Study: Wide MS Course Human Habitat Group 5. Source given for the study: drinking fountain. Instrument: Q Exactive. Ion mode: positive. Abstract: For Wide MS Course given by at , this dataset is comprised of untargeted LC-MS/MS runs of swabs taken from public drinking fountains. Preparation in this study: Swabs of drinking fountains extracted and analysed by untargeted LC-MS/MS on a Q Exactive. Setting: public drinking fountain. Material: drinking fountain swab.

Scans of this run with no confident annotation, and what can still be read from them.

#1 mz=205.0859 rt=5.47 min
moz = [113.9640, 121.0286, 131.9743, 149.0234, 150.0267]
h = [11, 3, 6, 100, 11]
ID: Ion formula probably C12H13O3+. The call may need more than this one scan.
Structure candidates for C12H14O4 [M+H-H2O]+, most likely first: Monobutyl phthalate, CCCCOC(=O)c1ccccc1C(=O)O: 0.30; other: 0.70
Assigned peaks: 149.0234 = C8H5O3+

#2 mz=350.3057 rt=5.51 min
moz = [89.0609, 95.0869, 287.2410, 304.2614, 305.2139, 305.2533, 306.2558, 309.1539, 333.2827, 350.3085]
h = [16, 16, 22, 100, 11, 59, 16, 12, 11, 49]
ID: Ion C22H40NO2+, likely [M+NH4]+ of C22H36O2; structure open.

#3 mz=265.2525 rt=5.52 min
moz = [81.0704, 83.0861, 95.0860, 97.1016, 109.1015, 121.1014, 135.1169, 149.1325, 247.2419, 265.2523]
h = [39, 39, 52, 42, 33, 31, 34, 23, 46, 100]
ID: Composition C18H33O+; not identified further. Likely class: Fatty Acyls.
Assigned peaks: 265.2523 = C18H33O+ (precursor); 149.1325 = C11H17+; 135.1169 = C10H15+; 121.1014 = C9H13+; 109.1015 = C8H13+; 97.1016 = C7H13+; 95.0860 = C7H11+; 83.0861 = C6H11+; 81.0704 = C6H9+

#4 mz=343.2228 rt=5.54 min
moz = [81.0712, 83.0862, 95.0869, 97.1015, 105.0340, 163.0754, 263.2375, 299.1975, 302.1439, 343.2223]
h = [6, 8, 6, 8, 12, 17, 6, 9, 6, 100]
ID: Fragments with one fitting formula: 97.1015 C7H13+, 83.0862 C6H11+. No confident formula. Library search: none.

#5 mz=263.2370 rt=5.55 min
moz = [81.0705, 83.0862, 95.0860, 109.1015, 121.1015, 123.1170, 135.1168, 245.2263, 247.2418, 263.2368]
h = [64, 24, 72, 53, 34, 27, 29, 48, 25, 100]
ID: Ion C18H31O+, likely [M+H-H2O]+ of C18H32O2; structure open. Likely class: Fatty Acyls.
Assigned peaks: 263.2368 = C18H31O+ (precursor); 135.1168 = C10H15+; 123.1170 = C9H15+; 121.1015 = C9H13+; 109.1015 = C8H13+; 95.0860 = C7H11+; 83.0862 = C6H11+; 81.0705 = C6H9+

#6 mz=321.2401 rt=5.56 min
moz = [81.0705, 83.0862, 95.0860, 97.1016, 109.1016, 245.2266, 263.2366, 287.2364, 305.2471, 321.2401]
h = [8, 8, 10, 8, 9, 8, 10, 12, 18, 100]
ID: Ion C18H34NaO3+, likely [M+Na]+ of C18H34O3; structure open.
Structure candidates for C18H34O3 [M+Na]+, most likely first: FA 18:1+1O, CCCCCCCCC1OC1CCCCCCCC(=O)O: 0.10; other: 0.90
Assigned peaks: 321.2401 = C18H34NaO3+ (precursor); 245.2266 = C18H29+; 109.1016 = C8H13+; 97.1016 = C7H13+; 95.0860 = C7H11+; 83.0862 = C6H11+; 81.0705 = C6H9+

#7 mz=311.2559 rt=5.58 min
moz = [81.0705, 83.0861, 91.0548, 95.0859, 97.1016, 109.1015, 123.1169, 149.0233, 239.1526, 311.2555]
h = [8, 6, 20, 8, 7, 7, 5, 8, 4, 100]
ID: Ion C17H36NaO3+, likely [M+Na]+ of C17H36O3; structure open. This ion alone may not settle the call.
Assigned peaks: 311.2555 = C17H36NaO3+ (precursor); 123.1169 = C9H15+; 109.1015 = C8H13+; 97.1016 = C7H13+; 95.0859 = C7H11+; 83.0861 = C6H11+; 81.0705 = C6H9+

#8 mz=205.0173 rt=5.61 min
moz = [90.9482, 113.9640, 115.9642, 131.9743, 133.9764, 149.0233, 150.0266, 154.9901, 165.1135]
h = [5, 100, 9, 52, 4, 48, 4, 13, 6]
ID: Reads as iron adduct ion (FeC7H9N4+).

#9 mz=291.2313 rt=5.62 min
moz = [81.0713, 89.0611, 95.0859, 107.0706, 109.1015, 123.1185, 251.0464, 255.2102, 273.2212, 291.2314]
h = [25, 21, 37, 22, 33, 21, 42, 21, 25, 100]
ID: Composition C19H31O2+; not identified further. This scan alone may not settle the call.

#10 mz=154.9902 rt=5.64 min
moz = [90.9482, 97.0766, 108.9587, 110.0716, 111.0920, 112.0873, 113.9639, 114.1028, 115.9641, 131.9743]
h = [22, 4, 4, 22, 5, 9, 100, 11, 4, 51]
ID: Reads as iron adduct ion (FeC4H7N2O+).

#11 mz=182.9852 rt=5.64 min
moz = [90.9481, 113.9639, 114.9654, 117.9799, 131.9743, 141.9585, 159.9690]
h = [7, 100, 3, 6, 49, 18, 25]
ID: Reads as inorganic or metal-containing ion.

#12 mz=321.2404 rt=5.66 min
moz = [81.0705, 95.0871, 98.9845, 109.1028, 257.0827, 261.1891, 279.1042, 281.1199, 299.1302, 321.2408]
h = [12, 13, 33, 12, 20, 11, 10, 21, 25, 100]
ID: Ion formula probably C18H34NaO3+. This scan alone may not settle the call.

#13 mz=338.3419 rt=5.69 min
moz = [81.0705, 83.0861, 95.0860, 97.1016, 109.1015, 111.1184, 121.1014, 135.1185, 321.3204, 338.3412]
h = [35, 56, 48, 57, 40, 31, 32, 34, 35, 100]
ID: Tentatively the lipid FA 22:1 amide (C22H43NO, [M+H]+).
Assigned peaks: 338.3412 = C22H44NO+ (precursor); 121.1014 = C9H13+; 109.1015 = C8H13+; 97.1016 = C7H13+; 95.0860 = C7H11+; 83.0861 = C6H11+; 81.0705 = C6H9+

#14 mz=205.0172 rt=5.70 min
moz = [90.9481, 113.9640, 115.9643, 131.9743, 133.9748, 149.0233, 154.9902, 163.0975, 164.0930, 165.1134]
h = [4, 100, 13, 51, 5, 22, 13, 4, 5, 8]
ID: Reads as iron adduct ion (FeC7H9N4+).

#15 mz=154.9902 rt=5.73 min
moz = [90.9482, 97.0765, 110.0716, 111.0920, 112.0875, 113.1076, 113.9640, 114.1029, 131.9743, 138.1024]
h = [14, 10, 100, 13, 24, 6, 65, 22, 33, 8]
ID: Reads as iron adduct ion (FeC4H7N2O+). This scan alone may not settle the call.

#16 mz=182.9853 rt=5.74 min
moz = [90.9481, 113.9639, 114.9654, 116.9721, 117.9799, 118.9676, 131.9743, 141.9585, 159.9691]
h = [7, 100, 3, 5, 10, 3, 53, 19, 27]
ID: Reads as inorganic or metal-containing ion.

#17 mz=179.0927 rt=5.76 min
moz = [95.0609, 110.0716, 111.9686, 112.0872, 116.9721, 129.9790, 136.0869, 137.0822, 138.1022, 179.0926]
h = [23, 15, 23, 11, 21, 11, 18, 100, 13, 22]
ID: Ion C8H11N4O+, likely [M+H]+ of C8H10N4O; structure open.
Assigned peaks: 179.0926 = C8H11N4O+ (precursor); 137.0822 = C6H9N4+; 136.0869 = C7H10N3+; 112.0872 = C5H10N3+; 110.0716 = C5H8N3+; 95.0609 = C5H7N2+

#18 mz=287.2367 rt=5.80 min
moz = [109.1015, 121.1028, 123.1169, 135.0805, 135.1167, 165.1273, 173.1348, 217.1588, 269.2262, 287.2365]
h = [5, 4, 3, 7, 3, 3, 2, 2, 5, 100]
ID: Composition C20H31O+; not identified further.

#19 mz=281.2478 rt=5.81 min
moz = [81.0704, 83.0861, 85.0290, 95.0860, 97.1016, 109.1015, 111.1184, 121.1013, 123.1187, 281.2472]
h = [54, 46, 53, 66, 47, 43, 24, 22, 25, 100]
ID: Composition C18H33O2+; not identified further. This scan alone may not settle the call.
Assigned peaks: 281.2472 = C18H33O2+ (precursor); 121.1013 = C9H13+; 109.1015 = C8H13+; 97.1016 = C7H13+; 95.0860 = C7H11+; 85.0290 = C4H5O2+; 83.0861 = C6H11+; 81.0704 = C6H9+

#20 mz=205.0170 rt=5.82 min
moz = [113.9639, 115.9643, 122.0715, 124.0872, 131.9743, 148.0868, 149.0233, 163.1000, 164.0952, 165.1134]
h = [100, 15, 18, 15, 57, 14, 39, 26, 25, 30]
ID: Reads as iron adduct ion (FeC7H9N4+).

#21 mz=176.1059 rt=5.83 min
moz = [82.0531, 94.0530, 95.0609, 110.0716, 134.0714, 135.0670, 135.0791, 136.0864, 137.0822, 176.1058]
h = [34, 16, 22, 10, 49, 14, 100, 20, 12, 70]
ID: Fragments with one fitting formula: 135.0670 C6H7N4+, 134.0714 C7H8N3+, 110.0716 C5H8N3+. No confident formula. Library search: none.

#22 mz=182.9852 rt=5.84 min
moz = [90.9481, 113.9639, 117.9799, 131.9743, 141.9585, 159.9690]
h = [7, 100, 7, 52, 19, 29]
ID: Reads as inorganic or metal-containing ion.

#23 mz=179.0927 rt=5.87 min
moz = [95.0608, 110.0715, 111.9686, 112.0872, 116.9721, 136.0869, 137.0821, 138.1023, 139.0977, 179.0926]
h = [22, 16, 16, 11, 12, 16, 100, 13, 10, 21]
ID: Ion C8H11N4O+, likely [M+H]+ of C8H10N4O; structure open.
Assigned peaks: 179.0926 = C8H11N4O+ (precursor); 137.0821 = C6H9N4+; 136.0869 = C7H10N3+; 112.0872 = C5H10N3+; 110.0715 = C5H8N3+; 95.0608 = C5H7N2+

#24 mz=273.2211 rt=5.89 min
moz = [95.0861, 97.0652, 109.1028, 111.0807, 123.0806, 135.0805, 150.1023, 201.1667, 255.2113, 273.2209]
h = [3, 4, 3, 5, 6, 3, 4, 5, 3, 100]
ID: Ion formula probably C19H29O+. The call may need more than this one scan.

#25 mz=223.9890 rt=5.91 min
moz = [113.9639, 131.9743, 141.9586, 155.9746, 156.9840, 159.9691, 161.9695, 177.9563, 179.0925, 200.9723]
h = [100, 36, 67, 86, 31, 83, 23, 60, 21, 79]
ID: Reads as inorganic or metal-containing ion.

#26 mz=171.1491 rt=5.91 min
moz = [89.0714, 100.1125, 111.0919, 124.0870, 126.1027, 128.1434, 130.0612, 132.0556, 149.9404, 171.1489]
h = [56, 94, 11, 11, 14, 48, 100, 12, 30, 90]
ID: Ion formula probably C9H19N2O+.
Assigned peaks: 171.1489 = C9H19N2O+ (precursor); 128.1434 = C8H18N+; 111.0919 = C6H11N2+; 100.1125 = C6H14N+; 89.0714 = C3H9N2O+

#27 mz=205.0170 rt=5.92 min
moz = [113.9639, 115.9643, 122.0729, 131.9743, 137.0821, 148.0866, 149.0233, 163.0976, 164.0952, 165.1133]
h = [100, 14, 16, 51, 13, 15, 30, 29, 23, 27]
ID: Reads as iron adduct ion (FeC7H9N4+). This scan alone may not settle the call.

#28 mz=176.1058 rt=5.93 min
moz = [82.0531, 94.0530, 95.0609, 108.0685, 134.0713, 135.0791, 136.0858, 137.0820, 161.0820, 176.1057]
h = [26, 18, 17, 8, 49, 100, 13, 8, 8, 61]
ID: Fragments with one fitting formula: 134.0713 C7H8N3+. No confident formula. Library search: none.

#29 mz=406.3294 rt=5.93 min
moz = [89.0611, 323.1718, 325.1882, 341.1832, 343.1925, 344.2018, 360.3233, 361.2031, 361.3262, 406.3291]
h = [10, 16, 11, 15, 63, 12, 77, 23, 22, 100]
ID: Ion formula probably C23H45NNaO3+. This ion alone may not settle the call.

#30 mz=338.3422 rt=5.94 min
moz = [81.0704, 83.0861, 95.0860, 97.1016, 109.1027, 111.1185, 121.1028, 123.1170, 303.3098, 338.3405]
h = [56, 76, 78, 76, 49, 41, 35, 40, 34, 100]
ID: Tentative formulas, best first: C22H44NO+, score 0.60. The first would be C22H43NO as [M+H]+. Assuming C22H44NO+: peaks explained: 123.1170 C9H15+, 97.1016 C7H13+, 95.0860 C7H11+, 83.0861 C6H11+, 81.0704 C6H9+. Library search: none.

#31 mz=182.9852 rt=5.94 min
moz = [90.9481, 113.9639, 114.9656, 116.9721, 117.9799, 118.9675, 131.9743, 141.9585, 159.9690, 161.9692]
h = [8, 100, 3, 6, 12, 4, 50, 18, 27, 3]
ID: Reads as inorganic or metal-containing ion.

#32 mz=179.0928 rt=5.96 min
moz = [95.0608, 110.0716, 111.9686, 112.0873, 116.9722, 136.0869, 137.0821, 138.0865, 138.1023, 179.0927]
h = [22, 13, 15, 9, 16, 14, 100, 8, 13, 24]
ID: Ion C8H11N4O+, likely [M+H]+ of C8H10N4O; structure open.
Assigned peaks: 179.0927 = C8H11N4O+ (precursor); 137.0821 = C6H9N4+; 136.0869 = C7H10N3+; 112.0873 = C5H10N3+; 110.0716 = C5H8N3+; 95.0608 = C5H7N2+

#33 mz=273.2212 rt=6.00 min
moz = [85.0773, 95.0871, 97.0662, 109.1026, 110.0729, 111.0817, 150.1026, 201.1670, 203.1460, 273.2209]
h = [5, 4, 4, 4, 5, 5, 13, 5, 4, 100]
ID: Composition C19H29O+; not identified further. This scan alone may not settle the call.

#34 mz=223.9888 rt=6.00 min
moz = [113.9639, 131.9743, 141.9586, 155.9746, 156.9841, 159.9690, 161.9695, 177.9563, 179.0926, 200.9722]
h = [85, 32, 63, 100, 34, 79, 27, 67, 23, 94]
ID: Reads as inorganic or metal-containing ion.
